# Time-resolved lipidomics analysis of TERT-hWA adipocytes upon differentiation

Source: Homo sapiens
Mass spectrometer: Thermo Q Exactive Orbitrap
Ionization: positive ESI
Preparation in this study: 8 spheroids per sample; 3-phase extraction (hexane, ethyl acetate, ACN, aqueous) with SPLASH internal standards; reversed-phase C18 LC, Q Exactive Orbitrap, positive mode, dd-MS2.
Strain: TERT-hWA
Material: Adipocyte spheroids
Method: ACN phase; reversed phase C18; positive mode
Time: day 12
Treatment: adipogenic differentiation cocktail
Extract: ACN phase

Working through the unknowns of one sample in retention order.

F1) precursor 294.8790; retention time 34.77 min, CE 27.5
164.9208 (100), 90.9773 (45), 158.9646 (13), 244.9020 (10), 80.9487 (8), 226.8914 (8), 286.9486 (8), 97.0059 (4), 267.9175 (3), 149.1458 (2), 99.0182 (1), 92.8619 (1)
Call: Likely inorganic or metal-containing ion. Confidence 0.80. The spectrum may be mixed.

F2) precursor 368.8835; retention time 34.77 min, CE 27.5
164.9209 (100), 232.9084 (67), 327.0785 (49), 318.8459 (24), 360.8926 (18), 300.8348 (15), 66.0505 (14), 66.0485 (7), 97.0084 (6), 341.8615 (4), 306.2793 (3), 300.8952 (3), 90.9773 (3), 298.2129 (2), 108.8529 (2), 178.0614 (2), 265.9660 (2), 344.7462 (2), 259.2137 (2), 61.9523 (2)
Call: Likely inorganic or metal-containing ion. Confidence 0.80. The spectrum may be mixed.

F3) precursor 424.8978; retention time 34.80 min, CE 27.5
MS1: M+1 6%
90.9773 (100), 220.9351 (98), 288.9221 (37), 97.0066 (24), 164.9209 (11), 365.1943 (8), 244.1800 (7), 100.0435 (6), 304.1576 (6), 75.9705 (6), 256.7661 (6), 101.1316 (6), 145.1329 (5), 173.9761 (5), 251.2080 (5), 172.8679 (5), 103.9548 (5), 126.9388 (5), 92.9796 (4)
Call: Likely inorganic or metal-containing ion. This scan alone may not settle the call. Confidence 0.78.

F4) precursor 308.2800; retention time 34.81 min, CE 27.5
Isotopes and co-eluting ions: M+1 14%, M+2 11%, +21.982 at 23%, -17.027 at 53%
164.9208 (100), 151.0968 (73, C6H15O4+ (C10H23N lost)), 89.0604 (47), 97.0068 (43), 85.1020 (30, C6H13+), 71.0863 (23, C5H11+), 90.9774 (21), 166.9167 (20), 57.0707 (11, C4H9+), 101.0603 (10, C5H9O2+), 132.8686 (10), 137.8609 (9), 66.8928 (9), 264.8451 (9), 50.9791 (8), 50.0049 (8)
Call: Best ion formula, uncertain: C16H38NO4+. The call may need more than this one scan. Confidence 0.82.
Candidates for C16H34O4 [M+NH4]+, with the chance of each: 2-[2-(2-decoxyethoxy)ethoxy]ethanol, CCCCCCCCCCOCCOCCOCCO, p=0.28 | 2-[2-(2-decan-2-yloxyethoxy)ethoxy]ethanol, CCCCCCCCC(C)OCCOCCOCCO, p=0.13 | not listed, p=0.59

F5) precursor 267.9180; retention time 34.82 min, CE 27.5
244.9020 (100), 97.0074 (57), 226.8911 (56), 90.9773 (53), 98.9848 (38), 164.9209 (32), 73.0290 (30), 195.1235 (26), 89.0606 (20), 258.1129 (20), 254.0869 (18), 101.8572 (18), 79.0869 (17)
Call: Likely inorganic or metal-containing ion. Confidence 0.80. The spectrum may be mixed.

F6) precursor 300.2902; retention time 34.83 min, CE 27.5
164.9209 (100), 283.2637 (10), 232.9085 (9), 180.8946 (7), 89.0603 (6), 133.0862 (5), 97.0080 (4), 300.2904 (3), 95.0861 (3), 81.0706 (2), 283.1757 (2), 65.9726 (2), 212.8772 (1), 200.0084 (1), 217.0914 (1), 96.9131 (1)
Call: Best ion formula, uncertain: C18H38NO2+. Some main peaks are unassigned, so the spectrum may be mixed. The spectrum may be mixed.

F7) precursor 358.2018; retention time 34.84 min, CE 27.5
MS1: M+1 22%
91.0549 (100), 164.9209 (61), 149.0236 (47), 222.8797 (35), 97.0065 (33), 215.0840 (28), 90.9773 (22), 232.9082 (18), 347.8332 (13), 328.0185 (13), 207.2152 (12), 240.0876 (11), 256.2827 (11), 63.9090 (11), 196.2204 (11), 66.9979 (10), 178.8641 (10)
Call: Best ion formula, uncertain: C21H28NO4+. This scan alone may not settle the call. Some main peaks are unassigned, so the spectrum may be mixed.

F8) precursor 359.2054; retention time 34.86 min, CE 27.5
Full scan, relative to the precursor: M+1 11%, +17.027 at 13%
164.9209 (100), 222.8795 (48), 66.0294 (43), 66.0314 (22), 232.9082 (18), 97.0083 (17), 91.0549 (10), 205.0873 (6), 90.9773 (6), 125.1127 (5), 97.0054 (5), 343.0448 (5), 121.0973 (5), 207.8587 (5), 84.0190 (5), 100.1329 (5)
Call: Best ion formula, uncertain: C21H28NO4+. What was isolated is the M+1 isotope of that ion.

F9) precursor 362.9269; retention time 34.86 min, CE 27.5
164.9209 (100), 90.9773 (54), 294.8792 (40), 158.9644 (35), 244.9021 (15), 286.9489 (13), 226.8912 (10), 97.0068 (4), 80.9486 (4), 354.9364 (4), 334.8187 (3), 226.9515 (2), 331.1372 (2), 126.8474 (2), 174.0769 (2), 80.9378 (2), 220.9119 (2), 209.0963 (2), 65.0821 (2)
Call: Likely inorganic or metal-containing ion. Confidence 0.80. The spectrum may be mixed.

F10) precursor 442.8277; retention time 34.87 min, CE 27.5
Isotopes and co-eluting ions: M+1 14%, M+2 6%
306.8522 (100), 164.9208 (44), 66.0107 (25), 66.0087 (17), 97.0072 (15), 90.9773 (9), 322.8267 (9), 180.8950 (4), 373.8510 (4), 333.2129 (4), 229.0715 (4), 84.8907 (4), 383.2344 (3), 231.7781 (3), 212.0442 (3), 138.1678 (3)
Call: Likely inorganic or metal-containing ion. Confidence 0.80.

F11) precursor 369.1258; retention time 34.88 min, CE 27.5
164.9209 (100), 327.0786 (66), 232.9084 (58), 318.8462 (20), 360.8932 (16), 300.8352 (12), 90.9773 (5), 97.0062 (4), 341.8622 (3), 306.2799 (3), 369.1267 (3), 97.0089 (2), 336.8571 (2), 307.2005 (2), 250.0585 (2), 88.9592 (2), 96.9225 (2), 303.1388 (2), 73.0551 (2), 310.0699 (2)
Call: Composition C21H22O4P+; not identified further. This scan alone may not settle the call. Some main peaks are unassigned, so the spectrum may be mixed. The spectrum may be mixed.

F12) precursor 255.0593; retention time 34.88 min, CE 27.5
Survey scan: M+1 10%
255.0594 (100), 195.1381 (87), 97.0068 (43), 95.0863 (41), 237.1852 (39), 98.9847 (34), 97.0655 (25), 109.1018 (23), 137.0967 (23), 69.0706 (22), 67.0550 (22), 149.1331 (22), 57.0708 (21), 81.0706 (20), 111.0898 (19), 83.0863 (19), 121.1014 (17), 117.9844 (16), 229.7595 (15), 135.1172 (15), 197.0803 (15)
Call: No confident formula. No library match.

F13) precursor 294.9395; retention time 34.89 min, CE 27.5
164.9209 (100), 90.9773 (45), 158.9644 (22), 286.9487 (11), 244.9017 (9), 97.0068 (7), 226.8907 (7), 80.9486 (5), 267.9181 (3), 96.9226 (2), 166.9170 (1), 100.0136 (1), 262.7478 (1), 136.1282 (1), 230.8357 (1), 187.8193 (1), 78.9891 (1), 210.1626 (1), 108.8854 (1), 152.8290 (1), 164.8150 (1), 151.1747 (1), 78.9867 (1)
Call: Likely inorganic or metal-containing ion. This scan alone may not settle the call. Confidence 0.78. The spectrum may be mixed.

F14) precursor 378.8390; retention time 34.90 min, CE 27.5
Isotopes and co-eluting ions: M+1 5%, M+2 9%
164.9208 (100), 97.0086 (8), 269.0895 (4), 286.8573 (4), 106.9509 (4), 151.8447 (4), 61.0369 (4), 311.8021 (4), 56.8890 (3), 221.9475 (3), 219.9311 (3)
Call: Likely inorganic or metal-containing ion. This scan alone may not settle the call. Confidence 0.78.

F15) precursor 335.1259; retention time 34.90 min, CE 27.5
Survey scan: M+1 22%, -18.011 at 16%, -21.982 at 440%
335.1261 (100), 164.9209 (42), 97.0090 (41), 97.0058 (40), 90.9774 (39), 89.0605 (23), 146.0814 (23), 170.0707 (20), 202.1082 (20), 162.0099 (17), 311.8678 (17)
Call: Composition C19H20NaO4+; not identified further. Another ion of the same compound would help confirm this.

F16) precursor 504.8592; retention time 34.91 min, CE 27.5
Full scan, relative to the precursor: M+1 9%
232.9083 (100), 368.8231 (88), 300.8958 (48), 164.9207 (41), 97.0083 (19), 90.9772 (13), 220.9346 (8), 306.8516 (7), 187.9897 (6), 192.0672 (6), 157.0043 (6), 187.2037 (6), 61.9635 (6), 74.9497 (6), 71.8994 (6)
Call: Likely inorganic or metal-containing ion. Confidence 0.80.

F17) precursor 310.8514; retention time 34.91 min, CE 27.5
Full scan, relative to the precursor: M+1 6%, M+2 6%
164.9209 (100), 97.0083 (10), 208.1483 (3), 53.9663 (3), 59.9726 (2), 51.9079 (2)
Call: Likely inorganic or metal-containing ion. Confidence 0.65.

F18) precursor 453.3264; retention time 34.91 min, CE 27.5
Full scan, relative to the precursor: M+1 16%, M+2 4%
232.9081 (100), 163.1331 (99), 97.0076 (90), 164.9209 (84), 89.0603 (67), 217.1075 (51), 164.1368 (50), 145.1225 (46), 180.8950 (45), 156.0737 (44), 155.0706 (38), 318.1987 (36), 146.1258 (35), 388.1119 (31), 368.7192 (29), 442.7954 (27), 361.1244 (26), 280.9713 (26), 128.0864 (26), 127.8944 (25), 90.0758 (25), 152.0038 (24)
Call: Composition C22H46NO8+; not identified further. What was isolated is the M+1 isotope of that ion.

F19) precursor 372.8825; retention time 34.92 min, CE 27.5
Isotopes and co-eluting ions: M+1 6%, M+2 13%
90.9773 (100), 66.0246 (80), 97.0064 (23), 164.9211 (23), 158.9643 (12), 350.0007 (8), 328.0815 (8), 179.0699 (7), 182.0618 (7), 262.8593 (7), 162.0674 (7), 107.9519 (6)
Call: Likely inorganic or metal-containing ion. This scan alone may not settle the call. Confidence 0.78.
